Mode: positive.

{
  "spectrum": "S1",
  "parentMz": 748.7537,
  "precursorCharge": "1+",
  "peaks": [[88.112, 100.00, "C5H14N+"], [102.128, 19.09, "C6H16N+"], [437.362, 7.92]]
}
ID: Best ion formula, uncertain: C49H98NO3+. Elutes at 20.1 min. Collision energy 30.

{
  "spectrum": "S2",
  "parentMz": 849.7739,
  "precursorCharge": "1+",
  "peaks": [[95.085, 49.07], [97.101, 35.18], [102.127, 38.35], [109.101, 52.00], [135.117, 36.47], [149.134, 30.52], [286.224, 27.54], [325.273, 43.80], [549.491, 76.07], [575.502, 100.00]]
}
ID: Best ion formula, uncertain: C53H102NO6+. Likely class: Glycerolipids. The selected precursor is its M+1 isotope peak. Elutes at 20.1 min. Collision energy 30.

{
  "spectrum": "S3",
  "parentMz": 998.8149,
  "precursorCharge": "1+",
  "peaks": [[109.101, 6.84, "C8H13+"], [310.310, 34.06, "C20H40NO+"], [591.534, 100.00, "C38H71O4+"], [592.539, 10.17]]
}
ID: Ion C58H113NO9P+, likely [M+H]+ of C58H112NO9P; structure open. Elutes at 20.1 min. Collision energy 30.
Structure candidates for C58H112NO9P [M+H]+, most likely first: CCCCCCCCC=CCCCCCCCC(=O)OC(COC(=O)CCCCCCCCCCCCCCCC)COP(=O)(O)OCCNC(=O)CCCCCCCCCCCCCCCCC: 11%; CCCCCCCCC=CCCCCCCCC(=O)OCC(COP(=O)(O)OCCNC(=O)CCCCCCCCCCCCCCCCC)OC(=O)CCCCCCCCCCCCCCCC: 8%; something else: 81%

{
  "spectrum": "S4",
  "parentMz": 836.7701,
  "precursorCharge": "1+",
  "peaks": [[88.112, 33.96], [89.116, 6.06], [95.085, 5.01, "C7H11+"], [102.127, 100.00], [161.133, 4.72, "C12H17+"], [285.221, 5.05, "C20H29O+"], [398.856, 4.88], [563.504, 5.29, "C36H67O4+"], [603.949, 4.26]]
}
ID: Best ion formula, uncertain: C52H102NO6+. Elutes at 20.2 min. Collision energy 30.

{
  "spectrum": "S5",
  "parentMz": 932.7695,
  "peaks": [[109.101, 29.91, "C8H13+"], [119.086, 18.08, "C9H11+"], [121.101, 36.16, "C9H13+"], [135.117, 27.78, "C10H15+"], [149.133, 16.54, "C11H17+"], [201.164, 15.98, "C15H21+"], [601.520, 100.00, "C42H67NO+•"], [613.514, 19.35], [615.534, 79.83, "C40H71O4+"], [617.550, 95.02, "C40H73O4+"]]
}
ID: Best ion formula, uncertain: C60H102NO6+. Elutes at 20.1 min. Collision energy 30.

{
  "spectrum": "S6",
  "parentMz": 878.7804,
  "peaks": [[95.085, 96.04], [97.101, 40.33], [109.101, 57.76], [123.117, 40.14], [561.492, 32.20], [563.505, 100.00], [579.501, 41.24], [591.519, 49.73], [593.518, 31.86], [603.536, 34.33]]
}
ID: Composition C54H104NO7+; not identified further. Elutes at 20.2 min. Collision energy 30.

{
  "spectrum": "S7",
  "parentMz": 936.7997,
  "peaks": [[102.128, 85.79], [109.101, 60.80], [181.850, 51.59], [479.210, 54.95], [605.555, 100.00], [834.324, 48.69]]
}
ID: Best ion formula, uncertain: C60H106NO6+. A better scan would help confirm this. Elutes at 20.1 min. Collision energy 30.

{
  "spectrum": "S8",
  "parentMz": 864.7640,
  "peaks": [[95.085, 61.13, "C7H11+"], [97.101, 29.66, "C7H13+"], [102.127, 100.00], [109.102, 27.91, "C8H13+"], [135.117, 30.37, "C10H15+"], [339.289, 32.50, "C21H39O3+"], [549.489, 47.34], [577.513, 56.88], [579.500, 43.90], [589.516, 52.59, "C38H69O4+"]]
}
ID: Composition C53H102NO7+; not identified further. A better scan would help confirm this. Elutes at 20.2 min. Collision energy 30.

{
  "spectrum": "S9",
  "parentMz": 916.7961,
  "peaks": [[105.070, 44.85, "C8H9+"], [117.070, 57.52, "C9H9+"], [119.085, 55.42, "C9H11+"], [131.085, 77.73, "C10H11+"], [133.101, 43.46, "C10H13+"], [145.101, 52.93, "C11H13+"], [201.164, 80.22, "C15H21+"], [313.274, 93.02, "C19H37O3+"], [597.488, 100.00], [603.531, 49.37]]
}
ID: Best ion formula, uncertain: C57H106NO7+. The spectrum may be mixed. Elutes at 20.1 min. Collision energy 30.

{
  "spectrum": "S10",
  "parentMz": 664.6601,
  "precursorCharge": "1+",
  "peaks": [[83.085, 42.65, "C6H11+"], [88.112, 30.98], [95.086, 40.60, "C7H11+"], [97.101, 67.43, "C7H13+"], [109.101, 49.24, "C8H13+"], [111.117, 44.73, "C8H15+"], [123.116, 28.17, "C9H15+"], [440.207, 37.13], [496.269, 100.00], [552.330, 63.57]]
}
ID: Best ion formula, uncertain: C43H86NO3+. A better scan would help confirm this. Elutes at 20.1 min. Collision energy 30.

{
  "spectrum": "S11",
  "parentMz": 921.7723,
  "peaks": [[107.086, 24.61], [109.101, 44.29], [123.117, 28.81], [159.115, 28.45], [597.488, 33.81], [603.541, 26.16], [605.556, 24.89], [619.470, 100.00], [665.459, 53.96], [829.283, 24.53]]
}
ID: Composition C59H102NO6+; not identified further. The selected precursor is its M+1 isotope peak. Elutes at 20.1 min. Collision energy 30.

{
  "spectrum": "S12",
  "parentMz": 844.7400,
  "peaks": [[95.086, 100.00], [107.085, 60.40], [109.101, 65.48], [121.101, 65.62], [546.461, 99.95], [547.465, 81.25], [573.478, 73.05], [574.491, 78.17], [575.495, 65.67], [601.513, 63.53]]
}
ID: Best ion formula, uncertain: C53H98NO6+. Elutes at 20.1 min. Collision energy 30.

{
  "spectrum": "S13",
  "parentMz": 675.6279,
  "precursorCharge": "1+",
  "peaks": [[81.070, 48.49, "C6H9+"], [83.086, 64.84, "C6H11+"], [85.101, 35.64, "C6H13+"], [91.874, 29.54], [97.101, 100.00, "C7H13+"], [111.117, 57.32, "C8H15+"], [165.121, 26.17], [522.405, 30.30]]
}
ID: Best ion formula, uncertain: C44H83O4+. Elutes at 20.1 min. Collision energy 30.

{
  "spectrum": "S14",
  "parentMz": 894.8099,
  "peaks": [[95.085, 64.60, "C7H11+"], [109.101, 44.56, "C8H13+"], [119.086, 29.08, "C9H11+"], [121.101, 38.33, "C9H13+"], [131.085, 28.10, "C10H11+"], [574.491, 78.61], [575.495, 78.08], [577.519, 100.00, "C37H69O4+"], [589.516, 37.96], [591.531, 34.38]]
}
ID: Best ion formula, uncertain: C55H108NO7+. The spectrum may be mixed. Elutes at 20.2 min. Collision energy 30.

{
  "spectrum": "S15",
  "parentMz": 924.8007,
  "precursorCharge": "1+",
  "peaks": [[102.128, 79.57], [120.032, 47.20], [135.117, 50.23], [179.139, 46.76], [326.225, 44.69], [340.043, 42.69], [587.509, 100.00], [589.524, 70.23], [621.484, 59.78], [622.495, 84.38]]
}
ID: Best ion formula, uncertain: C59H106NO6+. Elutes at 20.2 min. Collision energy 30.

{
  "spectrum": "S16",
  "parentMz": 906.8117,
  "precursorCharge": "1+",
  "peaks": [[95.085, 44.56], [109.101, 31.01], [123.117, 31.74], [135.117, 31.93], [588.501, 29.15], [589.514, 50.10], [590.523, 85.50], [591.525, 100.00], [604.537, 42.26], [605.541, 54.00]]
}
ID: Composition C56H108NO7+; not identified further. A better scan would help confirm this. The spectrum may be mixed. Elutes at 20.1 min. Collision energy 30.

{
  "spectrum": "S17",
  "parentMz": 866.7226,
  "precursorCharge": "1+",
  "peaks": [[95.085, 46.97, "C7H11+"], [109.101, 30.10, "C8H13+"], [117.070, 22.89, "C9H9+"], [119.085, 23.94, "C9H11+"], [121.101, 38.79, "C9H13+"], [131.085, 38.33, "C10H11+"], [135.117, 25.68, "C10H15+"], [201.163, 32.08, "C15H21+"], [325.273, 24.85, "C20H37O3+"], [547.472, 100.00, "C35H63O4+"]]
}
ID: Best ion formula, uncertain: C55H96NO6+. Elutes at 20.2 min. Collision energy 30.

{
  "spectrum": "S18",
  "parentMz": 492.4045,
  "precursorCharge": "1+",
  "peaks": [[88.112, 10.01, "C5H14N+"], [102.127, 100.00, "C6H16N+"]]
}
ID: Best ion formula, uncertain: C30H54NO4+. Elutes at 20.1 min. Collision energy 30.

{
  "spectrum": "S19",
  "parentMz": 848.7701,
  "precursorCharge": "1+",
  "peaks": [[89.116, 17.57], [95.086, 7.48, "C7H11+"], [102.127, 100.00], [285.223, 13.59], [562.502, 7.42, "C32H68NO6+"], [563.467, 11.66, "C35H63O5+"], [575.494, 8.54], [589.520, 27.15, "C38H69O4+"], [603.536, 10.94], [617.555, 9.70]]
}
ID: Best ion formula, uncertain: C53H102NO6+. Elutes at 20.1 min. Collision energy 30.

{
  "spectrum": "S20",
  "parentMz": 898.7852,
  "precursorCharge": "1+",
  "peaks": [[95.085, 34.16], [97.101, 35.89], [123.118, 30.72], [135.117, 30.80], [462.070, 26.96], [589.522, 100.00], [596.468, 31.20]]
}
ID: Composition C57H104NO6+; not identified further. A better scan would help confirm this. Elutes at 20.2 min. Collision energy 30.

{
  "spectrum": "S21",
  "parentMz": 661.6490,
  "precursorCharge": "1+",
  "peaks": [[71.085, 40.77, "C5H11+"], [81.070, 40.67, "C6H9+"], [83.085, 88.82, "C6H11+"], [85.101, 35.82, "C6H13+"], [95.085, 62.60, "C7H11+"], [97.101, 100.00, "C7H13+"], [109.101, 53.56, "C8H13+"], [111.117, 71.78, "C8H15+"], [495.266, 89.79], [551.328, 53.03]]
}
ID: Best ion formula, uncertain: C44H85O3+. Another ion of the same compound would help confirm this. Elutes at 20.2 min. Collision energy 30.

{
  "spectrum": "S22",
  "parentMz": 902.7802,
  "peaks": [[95.085, 38.28, "C7H11+"], [109.102, 26.44, "C8H13+"], [121.102, 29.35, "C9H13+"], [135.117, 24.84, "C10H15+"], [184.074, 21.47], [279.232, 20.59, "C18H31O2+"], [589.521, 100.00], [591.536, 19.21], [603.499, 49.54, "C38H67O5+"], [617.512, 56.10, "C39H69O5+"]]
}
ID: Composition C56H104NO7+; not identified further. Elutes at 20.1 min. Collision energy 30.

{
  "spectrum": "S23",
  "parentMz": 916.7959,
  "peaks": [[97.101, 39.14, "C7H13+"], [109.101, 57.62, "C8H13+"], [119.085, 43.80, "C9H11+"], [121.101, 52.34, "C9H13+"], [131.086, 47.36, "C10H11+"], [135.117, 46.51, "C10H15+"], [201.165, 41.55], [313.275, 52.83], [603.532, 100.00], [617.513, 88.87, "C39H69O5+"]]
}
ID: Best ion formula, uncertain: C57H106NO7+. A better scan would help confirm this. The spectrum may be mixed. Elutes at 20.2 min. Collision energy 30.

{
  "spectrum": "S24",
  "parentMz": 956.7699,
  "peaks": [[105.070, 78.22, "C8H9+"], [107.085, 87.94, "C8H11+"], [109.101, 100.00, "C8H13+"], [121.102, 83.11, "C9H13+"], [131.086, 65.04, "C10H11+"], [171.116, 80.57, "C13H15+"], [310.312, 73.97], [353.303, 59.96, "C22H41O3+"], [637.515, 66.94], [694.809, 50.83]]
}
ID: Best ion formula, uncertain: C62H102NO6+. Elutes at 20.2 min. Collision energy 30.

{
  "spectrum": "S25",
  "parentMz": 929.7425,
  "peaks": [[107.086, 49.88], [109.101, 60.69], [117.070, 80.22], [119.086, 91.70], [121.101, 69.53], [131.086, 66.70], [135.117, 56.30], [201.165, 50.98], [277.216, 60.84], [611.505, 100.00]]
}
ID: Composition C60H98NO6+; not identified further. The selected precursor is its M+1 isotope peak. The spectrum may be mixed. Elutes at 20.1 min. Collision energy 30.

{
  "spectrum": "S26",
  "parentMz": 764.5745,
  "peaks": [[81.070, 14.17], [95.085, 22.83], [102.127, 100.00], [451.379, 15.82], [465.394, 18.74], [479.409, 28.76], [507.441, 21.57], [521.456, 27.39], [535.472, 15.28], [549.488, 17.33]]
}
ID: By mass alone: 102.127 C6H16N+, 95.085 C7H11+, 81.070 C6H9+. No confident formula. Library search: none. The spectrum may be mixed. Elutes at 20.1 min. Collision energy 30.

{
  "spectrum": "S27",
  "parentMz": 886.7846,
  "peaks": [[93.069, 8.67, "C7H9+"], [95.086, 20.75, "C7H11+"], [97.101, 8.97, "C7H13+"], [102.128, 57.52], [109.101, 12.37, "C8H13+"], [121.101, 8.94, "C9H13+"], [135.117, 12.84, "C10H15+"], [285.221, 9.87, "C20H29O+"], [549.488, 100.00], [771.734, 8.73]]
}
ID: Best ion formula, uncertain: C56H104NO6+. Elutes at 20.1 min. Collision energy 30.

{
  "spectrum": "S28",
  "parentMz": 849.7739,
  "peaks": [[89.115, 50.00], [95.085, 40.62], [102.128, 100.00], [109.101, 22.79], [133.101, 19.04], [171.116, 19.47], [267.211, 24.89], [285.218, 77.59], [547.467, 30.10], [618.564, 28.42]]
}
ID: Best ion formula, uncertain: C53H102NO6+. The selected precursor is its M+1 isotope peak. Elutes at 20.1 min. Collision energy 30.

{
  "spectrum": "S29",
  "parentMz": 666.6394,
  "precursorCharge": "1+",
  "peaks": [[83.085, 59.08, "C6H11+"], [88.112, 100.00], [97.101, 74.61, "C7H13+"], [102.128, 55.22], [111.117, 78.12, "C8H15+"], [162.962, 42.68], [338.707, 42.65], [555.943, 45.78]]
}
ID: Best ion formula, uncertain: C42H84NO4+. Elutes at 20.2 min. Collision energy 30.

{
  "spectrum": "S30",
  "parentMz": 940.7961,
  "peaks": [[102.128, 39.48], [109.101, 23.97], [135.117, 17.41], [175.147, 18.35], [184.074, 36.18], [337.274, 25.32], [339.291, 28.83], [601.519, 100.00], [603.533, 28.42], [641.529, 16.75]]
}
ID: By mass alone: 109.101 C8H13+, 102.128 C6H16N+. No confident formula. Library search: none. Elutes at 20.1 min. Collision energy 30.

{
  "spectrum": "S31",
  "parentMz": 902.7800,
  "peaks": [[95.085, 86.28, "C7H11+"], [102.128, 73.54], [109.101, 64.11, "C8H13+"], [121.101, 61.96, "C9H13+"], [123.117, 41.48, "C9H15+"], [285.220, 40.43, "C20H29O+"], [563.502, 39.28, "C36H67O4+"], [589.523, 100.00], [603.526, 39.26], [617.519, 41.09]]
}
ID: Composition C56H104NO7+; not identified further. A better scan would help confirm this. Elutes at 20.2 min. Collision energy 30.

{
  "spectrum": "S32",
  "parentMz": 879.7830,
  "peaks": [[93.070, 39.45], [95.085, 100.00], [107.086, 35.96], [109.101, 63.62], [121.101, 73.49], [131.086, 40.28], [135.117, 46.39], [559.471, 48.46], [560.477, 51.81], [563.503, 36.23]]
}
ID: Composition C54H104NO7+; not identified further. The selected precursor is its M+1 isotope peak. The spectrum may be mixed. Elutes at 20.1 min. Collision energy 30.

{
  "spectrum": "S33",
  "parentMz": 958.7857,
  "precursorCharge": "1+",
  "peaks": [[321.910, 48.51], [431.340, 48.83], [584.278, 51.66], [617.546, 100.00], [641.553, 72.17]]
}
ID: Best ion formula, uncertain: C62H104NO6+. Elutes at 20.2 min. Collision energy 30.

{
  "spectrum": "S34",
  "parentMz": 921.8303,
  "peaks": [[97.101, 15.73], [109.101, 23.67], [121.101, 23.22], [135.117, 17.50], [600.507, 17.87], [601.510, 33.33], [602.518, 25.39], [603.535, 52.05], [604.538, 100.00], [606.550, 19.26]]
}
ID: By mass alone: 121.101 C9H13+, 109.101 C8H13+, 97.101 C7H13+. No confident formula. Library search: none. Elutes at 20.2 min. Collision energy 30.

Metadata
Organism or sample type: Caenorhabditis elegans
Instrument: Thermo Orbitrap ID-X Tribrid
Study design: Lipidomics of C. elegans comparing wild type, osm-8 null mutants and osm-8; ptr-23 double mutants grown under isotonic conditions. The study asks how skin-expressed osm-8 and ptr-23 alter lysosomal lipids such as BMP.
Genotype: wild type
Method: positive mode lipidomics, C18
Time: day 1 adult
Material: whole worms (day 1 adults)
Medium: NGM plates with OP50, 51 mM NaCl
Study: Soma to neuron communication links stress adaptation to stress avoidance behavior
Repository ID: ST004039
